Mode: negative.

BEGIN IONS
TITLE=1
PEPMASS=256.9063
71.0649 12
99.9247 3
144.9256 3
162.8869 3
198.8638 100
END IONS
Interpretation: Likely inorganic or metal-containing ion. A better scan would help confirm this. Eluted at 1237 s. Energy setting: 21.5.

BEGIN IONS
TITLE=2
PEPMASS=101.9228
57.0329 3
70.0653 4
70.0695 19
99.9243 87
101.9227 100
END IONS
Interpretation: Likely inorganic or metal-containing ion. A better scan would help confirm this. The spectrum may be mixed. Eluted at 1237 s. Energy setting: 21.5.

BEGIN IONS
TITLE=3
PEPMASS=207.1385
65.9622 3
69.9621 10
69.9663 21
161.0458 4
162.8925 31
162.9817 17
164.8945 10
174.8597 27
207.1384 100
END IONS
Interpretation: Likely inorganic or metal-containing ion. The spectrum may be mixed. Eluted at 1237 s. Energy setting: 21.5.

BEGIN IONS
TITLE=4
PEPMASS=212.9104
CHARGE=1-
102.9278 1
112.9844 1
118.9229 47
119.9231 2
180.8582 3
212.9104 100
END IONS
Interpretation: Likely inorganic or metal-containing ion. Eluted at 1238 s. Energy setting: 21.5.

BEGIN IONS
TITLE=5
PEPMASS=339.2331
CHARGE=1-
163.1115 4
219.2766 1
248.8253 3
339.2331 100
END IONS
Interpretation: Best ion formula, uncertain: C23H31O2-. Eluted at 1238 s. Energy setting: 21.5.

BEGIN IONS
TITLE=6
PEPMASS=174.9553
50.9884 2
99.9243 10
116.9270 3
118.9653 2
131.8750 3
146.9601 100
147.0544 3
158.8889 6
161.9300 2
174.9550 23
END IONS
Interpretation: Likely inorganic or metal-containing ion. A better scan would help confirm this. Eluted at 1238 s. Energy setting: 21.5.

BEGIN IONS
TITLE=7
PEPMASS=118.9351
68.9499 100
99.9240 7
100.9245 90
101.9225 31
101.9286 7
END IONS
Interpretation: Likely inorganic or metal-containing ion. The spectrum may be mixed. Eluted at 1239 s. Energy setting: 21.5.

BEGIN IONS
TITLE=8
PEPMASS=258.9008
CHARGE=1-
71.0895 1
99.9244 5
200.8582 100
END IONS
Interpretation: Likely inorganic or metal-containing ion. A better scan would help confirm this. Eluted at 1239 s. Energy setting: 21.5.

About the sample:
Species: Solanum lycopersicum
MS platform: Thermo Q Exactive Plus Orbitrap
Material: roots
Strain: Moneymaker
Extract: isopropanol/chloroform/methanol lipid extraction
Treatment: hypoxia (48 h waterlogging)
Method: C30 reversed phase, negative mode
Run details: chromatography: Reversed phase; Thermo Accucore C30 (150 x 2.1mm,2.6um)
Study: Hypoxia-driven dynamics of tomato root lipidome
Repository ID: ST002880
